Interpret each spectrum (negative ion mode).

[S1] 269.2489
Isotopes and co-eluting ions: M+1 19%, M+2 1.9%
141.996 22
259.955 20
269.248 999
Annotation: The ion is C17H33O2-. This scan alone may not settle the call. Eluted at 9.4 min.

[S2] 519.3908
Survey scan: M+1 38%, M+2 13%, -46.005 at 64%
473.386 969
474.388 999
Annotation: The ion is C28H55O8-. This scan alone may not settle the call. Much of the strong signal is not assigned to this ion. Eluted at 9.4 min.

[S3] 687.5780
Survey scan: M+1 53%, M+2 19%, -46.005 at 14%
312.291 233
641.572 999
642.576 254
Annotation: Likely inorganic or metal-containing ion. Eluted at 9.4 min.

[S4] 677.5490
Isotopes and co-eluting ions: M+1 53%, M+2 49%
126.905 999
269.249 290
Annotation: Likely inorganic or metal-containing ion. This scan alone may not settle the call. Eluted at 9.5 min.

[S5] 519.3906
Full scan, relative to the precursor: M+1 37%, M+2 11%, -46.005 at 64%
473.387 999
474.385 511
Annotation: Ion formula probably C28H55O8-. Eluted at 9.5 min.
Annotated peaks: 473.387 C27H53O6- (CH2O2 lost)

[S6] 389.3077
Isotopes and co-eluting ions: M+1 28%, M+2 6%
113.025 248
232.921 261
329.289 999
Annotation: The ion is C25H41O3-. This scan alone may not settle the call. Much of the strong signal is not assigned to this ion. Eluted at 9.5 min.

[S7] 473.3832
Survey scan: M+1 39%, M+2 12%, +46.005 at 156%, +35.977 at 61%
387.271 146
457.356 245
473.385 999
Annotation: Ion formula probably C27H53O6-. This ion alone may not settle the call. Eluted at 9.5 min.

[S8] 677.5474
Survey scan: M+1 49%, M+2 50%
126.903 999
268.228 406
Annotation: Likely inorganic or metal-containing ion. This scan alone may not settle the call. Eluted at 9.5 min.

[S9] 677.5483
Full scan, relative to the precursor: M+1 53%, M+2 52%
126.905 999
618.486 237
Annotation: Likely inorganic or metal-containing ion. This scan alone may not settle the call. Eluted at 9.5 min.

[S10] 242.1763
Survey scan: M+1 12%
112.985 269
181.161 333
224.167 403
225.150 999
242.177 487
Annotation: The ion is C13H24NO3-. This scan alone may not settle the call. Eluted at 9.5 min.
Annotated peaks: 242.177 precursor; 225.150 C13H21O3- (NH3 lost); 181.161 C12H21O- (CH3NO2 lost)
Chance of each structure for C13H25NO3 [M-H]-: Val-C8:0, CCCCCCCC(=O)NC(C(=O)O)C(C)C (0.10); 2-amino-8-oxotridecanoic acid, CCCCCC(=O)CCCCCC(N)C(=O)O (0.04); 2-amino-4-oxotridecanoic acid, CCCCCCCCCC(=O)CC(N)C(=O)O (0.03); none of these (0.83)

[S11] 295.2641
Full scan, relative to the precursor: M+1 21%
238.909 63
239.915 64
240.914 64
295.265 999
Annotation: The ion is C19H35O2-. Eluted at 9.6 min.

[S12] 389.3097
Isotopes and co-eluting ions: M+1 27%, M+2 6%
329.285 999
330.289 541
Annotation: Ion formula probably C22H45O3S-. This ion alone may not settle the call. Much of the strong signal is not assigned to this ion. Eluted at 9.6 min.

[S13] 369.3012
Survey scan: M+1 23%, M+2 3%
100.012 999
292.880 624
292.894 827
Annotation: Ion formula probably C22H41O4-. Much of the strong signal is not assigned to this ion. Eluted at 9.8 min.

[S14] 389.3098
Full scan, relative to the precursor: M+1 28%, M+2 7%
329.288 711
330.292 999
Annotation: Ion formula probably C22H45O3S-. This ion alone may not settle the call. Much of the strong signal is not assigned to this ion. Eluted at 9.8 min.

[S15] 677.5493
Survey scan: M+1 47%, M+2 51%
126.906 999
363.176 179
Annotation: Likely inorganic or metal-containing ion. This scan alone may not settle the call. Eluted at 9.8 min.

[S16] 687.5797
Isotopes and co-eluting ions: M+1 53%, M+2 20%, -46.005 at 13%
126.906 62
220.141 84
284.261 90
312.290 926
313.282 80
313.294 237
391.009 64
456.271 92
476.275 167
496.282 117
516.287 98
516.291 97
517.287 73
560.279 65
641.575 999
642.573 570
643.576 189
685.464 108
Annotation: Ion formula probably C40H79O8-. This scan alone may not settle the call. Much of the strong signal is not assigned to this ion. Eluted at 9.8 min.

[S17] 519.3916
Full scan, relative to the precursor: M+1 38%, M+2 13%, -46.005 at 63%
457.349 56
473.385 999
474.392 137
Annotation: Ion formula probably C28H55O8-. Eluted at 9.8 min.
Annotated peaks: 473.385 C27H53O6- (CH2O2 lost)

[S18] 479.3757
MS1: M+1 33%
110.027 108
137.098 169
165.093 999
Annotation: Ion formula probably C29H51O5-. Eluted at 9.8 min.
Annotated peaks: 165.093 C10H13O2-; 137.098 C9H13O-
Chance of each structure for C27H48O3 [M+CH3COO]-: Cholestane-3,5,6-triol, CC(C)CCCC(C)C1CCC2C3CC(O)C4(O)CC(O)CCC4(C)C3CCC12C (0.11); none of these (0.89)

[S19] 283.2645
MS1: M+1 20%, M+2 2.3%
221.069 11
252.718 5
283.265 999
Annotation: The ion is C18H35O2-. This scan alone may not settle the call. Eluted at 9.9 min.

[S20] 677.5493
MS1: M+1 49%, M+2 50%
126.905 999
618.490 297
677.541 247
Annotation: Likely inorganic or metal-containing ion. This scan alone may not settle the call. Eluted at 9.9 min.

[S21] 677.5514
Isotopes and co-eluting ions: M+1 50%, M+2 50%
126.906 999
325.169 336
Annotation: Likely inorganic or metal-containing ion. This scan alone may not settle the call. Eluted at 10.0 min.

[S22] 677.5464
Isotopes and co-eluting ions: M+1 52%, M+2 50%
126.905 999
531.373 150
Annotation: Likely inorganic or metal-containing ion. This scan alone may not settle the call. Eluted at 10.0 min.

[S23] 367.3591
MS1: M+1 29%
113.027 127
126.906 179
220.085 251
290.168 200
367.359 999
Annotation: Ion formula probably C24H47O2-. Eluted at 10.0 min.

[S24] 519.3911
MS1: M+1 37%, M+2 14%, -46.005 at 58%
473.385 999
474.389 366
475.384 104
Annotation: Ion formula probably C28H55O8-. Eluted at 10.0 min.
Annotated peaks: 473.385 C27H53O6- (CH2O2 lost)

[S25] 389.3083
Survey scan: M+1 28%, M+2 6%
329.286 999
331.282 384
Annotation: Ion formula probably C25H41O3-. This scan alone may not settle the call. Eluted at 10.0 min.
Annotated peaks: 329.286 C23H37O- (C2H4O2 lost)

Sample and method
Sample origin: Asparagopsis taxiformis
MS platform: Bruker timsTOF
Sample metadata: time: Winter; sampling year: 2021; material: gametophyte thalli; sample source: sample; site: Shikmona; chromatography: Reversed phase; Phenomenex Kinetex C18 (50 x 2.1mm,1.7um)
Title: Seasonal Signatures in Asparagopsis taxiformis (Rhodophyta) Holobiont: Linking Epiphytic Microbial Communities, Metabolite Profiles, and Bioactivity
